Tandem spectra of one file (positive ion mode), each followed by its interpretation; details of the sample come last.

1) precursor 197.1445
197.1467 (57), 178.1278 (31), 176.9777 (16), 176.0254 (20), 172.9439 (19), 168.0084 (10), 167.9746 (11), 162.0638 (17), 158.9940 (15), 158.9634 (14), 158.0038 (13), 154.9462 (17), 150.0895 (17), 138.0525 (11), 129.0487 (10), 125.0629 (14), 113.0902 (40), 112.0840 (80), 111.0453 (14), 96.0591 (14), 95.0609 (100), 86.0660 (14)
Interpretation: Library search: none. Formula: undetermined. RT = 0.8 min

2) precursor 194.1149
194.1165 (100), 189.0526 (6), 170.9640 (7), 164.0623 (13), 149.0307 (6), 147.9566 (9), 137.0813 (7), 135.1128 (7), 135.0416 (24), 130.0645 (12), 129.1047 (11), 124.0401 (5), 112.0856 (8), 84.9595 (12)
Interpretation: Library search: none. Formula: undetermined. Mass differences fit C3H9N to 135.0416. RT = 0.8 min

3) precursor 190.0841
190.0825 (23, C9H13NNaO2+ (precursor)), 188.0354 (4), 176.0205 (5), 173.0805 (8), 172.0784 (9), 172.0596 (7), 170.0966 (6), 167.9758 (10), 165.0362 (7), 154.0371 (6), 148.0875 (7), 137.0591 (5, C8H9O2+ loss of CH4NNa), 131.0683 (4), 130.0640 (100, C7H9NNa+ loss of C2H4O2), 84.9600 (5)
Interpretation: Best ion formula, uncertain: C9H13NNaO2+. A better scan would help confirm this. RT = 3.3 min

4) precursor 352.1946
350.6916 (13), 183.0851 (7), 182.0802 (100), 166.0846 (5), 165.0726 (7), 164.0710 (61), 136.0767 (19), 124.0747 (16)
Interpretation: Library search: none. Formula candidates: C19H30NO3S+ (score 0.56, explains 64%); C15H30NO8+ (score 0.09, explains 63%). Top candidate: [M+H]+ of C19H29NO3S. Under C19H30NO3S+: main product ions: 182.0802 C9H12NO3+, 164.0710 C9H10NO2+, 136.0767 C8H10NO+, 124.0747 C7H10NO+. RT = 3.4 min

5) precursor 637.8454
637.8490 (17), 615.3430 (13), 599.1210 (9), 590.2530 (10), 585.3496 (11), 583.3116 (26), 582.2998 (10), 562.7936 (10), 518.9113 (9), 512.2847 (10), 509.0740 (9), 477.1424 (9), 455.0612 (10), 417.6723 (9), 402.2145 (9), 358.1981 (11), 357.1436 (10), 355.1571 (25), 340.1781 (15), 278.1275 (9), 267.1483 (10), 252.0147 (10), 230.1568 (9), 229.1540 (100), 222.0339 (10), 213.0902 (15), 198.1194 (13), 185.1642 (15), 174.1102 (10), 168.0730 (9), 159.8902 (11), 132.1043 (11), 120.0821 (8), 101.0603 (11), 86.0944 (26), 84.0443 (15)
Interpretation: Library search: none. Formula: undetermined. By mass alone: 120.0821 C8H10N+, 84.0443 C4H6NO+. RT = 3.5 min

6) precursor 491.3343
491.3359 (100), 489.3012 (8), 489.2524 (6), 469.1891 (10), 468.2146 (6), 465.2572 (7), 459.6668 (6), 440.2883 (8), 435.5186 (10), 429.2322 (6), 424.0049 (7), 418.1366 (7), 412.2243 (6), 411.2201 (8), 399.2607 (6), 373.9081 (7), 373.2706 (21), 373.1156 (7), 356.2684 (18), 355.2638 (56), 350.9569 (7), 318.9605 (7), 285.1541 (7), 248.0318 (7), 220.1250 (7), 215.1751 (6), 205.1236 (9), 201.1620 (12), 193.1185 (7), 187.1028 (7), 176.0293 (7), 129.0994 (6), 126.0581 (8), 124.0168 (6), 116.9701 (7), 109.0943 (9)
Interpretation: Best ion formula, uncertain: C27H48NaO6+. This ion alone may not settle the call. RT = 4.0 min

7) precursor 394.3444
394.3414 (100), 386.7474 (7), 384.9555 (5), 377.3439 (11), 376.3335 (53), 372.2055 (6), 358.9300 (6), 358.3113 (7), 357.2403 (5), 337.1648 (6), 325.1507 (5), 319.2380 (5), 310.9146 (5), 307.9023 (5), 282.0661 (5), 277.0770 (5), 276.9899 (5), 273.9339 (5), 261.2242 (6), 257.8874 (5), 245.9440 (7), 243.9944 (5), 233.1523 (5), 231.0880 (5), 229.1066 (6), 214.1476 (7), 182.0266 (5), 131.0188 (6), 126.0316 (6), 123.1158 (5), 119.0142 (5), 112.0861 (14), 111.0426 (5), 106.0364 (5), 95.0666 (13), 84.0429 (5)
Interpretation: Ion formula C23H44N3O2+; adduct and structure open. A better scan would help confirm this. RT = 5.0 min

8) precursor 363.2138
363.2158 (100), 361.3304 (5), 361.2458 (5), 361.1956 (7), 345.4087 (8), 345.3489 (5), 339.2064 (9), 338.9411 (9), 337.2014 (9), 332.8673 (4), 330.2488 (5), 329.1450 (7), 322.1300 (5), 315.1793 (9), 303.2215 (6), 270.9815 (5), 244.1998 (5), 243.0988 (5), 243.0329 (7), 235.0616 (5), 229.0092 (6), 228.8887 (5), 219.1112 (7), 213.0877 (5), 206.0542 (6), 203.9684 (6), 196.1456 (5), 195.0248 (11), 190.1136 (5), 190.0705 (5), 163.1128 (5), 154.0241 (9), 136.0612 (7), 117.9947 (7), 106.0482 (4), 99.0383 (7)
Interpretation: Ion formula C19H32NaO5+; adduct and structure open. This ion alone may not settle the call. RT = 5.6 min

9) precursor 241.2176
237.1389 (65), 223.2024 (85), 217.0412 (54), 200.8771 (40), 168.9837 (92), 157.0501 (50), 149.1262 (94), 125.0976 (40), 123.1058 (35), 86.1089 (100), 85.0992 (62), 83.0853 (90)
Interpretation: Ion formula C15H29O2+; adduct and structure open. A better scan would help confirm this. Some main peaks are unassigned, so the spectrum may be mixed. RT = 6.7 min

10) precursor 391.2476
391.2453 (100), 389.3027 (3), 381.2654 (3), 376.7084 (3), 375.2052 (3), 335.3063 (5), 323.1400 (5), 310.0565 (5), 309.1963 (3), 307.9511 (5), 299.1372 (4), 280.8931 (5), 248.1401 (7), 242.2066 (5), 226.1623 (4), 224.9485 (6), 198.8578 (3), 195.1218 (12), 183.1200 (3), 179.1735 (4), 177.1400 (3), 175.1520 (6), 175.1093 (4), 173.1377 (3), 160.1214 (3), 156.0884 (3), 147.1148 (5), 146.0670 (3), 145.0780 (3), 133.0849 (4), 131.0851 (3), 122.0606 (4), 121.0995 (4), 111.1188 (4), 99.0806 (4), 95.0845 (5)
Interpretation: Best ion formula, uncertain: C23H35O5+. RT = 6.7 min

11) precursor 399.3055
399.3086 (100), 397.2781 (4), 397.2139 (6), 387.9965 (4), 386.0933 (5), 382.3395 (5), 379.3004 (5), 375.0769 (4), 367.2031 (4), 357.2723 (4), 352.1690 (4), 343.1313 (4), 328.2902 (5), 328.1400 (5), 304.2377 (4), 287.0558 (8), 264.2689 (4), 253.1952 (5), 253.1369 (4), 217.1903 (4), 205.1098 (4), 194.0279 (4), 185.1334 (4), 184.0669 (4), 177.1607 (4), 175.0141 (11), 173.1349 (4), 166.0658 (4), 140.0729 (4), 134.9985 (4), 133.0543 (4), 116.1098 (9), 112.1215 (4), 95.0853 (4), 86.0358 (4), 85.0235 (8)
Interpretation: Best ion formula, uncertain: C21H44NaO5+. This ion alone may not settle the call. RT = 6.8 min

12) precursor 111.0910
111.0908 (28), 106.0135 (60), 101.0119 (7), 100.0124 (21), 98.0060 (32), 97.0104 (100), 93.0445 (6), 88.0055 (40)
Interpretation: Best ion formula, uncertain: C6H11N2+. A better scan would help confirm this. Some main peaks are unassigned, so the spectrum may be mixed. RT = 8.5 min

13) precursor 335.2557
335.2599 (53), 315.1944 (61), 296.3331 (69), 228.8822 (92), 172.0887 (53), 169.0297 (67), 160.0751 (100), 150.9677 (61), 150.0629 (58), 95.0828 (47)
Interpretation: Best ion formula, uncertain: C21H35O3+. A better scan would help confirm this. Some main peaks are unassigned, so the spectrum may be mixed. RT = 8.6 min

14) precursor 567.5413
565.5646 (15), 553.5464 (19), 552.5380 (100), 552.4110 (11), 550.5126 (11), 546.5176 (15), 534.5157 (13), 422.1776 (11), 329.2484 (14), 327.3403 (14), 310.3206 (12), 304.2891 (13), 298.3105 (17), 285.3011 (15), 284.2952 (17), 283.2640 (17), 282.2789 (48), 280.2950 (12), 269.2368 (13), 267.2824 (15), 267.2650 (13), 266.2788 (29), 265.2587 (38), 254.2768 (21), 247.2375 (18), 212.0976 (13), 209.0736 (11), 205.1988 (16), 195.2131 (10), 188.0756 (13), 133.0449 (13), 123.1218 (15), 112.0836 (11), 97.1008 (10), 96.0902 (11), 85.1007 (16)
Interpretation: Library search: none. Formula: undetermined. Mass differences fit NH3 to 550.5126. By mass alone: 97.1008 C7H13+, 85.1007 C6H13+. RT = 9.5 min

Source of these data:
Organism: Homo sapiens
MS platform: impact
Sample: time: day 24; extract: ethanol-water (9:1); method: C18 reverse phase, ESI positive, Maxis Impact HD; material: feces; clinical group: healthy
Study: Malawi Legume Study
